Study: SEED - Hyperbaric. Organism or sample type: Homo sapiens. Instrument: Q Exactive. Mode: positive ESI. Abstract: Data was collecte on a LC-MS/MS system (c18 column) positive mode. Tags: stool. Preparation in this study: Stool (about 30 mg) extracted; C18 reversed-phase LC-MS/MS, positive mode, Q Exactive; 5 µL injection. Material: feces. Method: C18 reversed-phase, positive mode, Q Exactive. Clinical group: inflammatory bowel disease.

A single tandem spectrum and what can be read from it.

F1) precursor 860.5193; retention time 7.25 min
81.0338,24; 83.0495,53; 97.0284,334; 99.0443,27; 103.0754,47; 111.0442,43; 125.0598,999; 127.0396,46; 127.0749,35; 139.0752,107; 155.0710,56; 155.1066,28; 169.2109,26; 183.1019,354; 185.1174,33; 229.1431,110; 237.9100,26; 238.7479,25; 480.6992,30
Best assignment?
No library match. Formula: undetermined. Fragments with one fitting formula: 155.0710 C8H11O3+, 125.0598 C7H9O2+, 97.0284 C5H5O2+, 83.0495 C5H7O+.
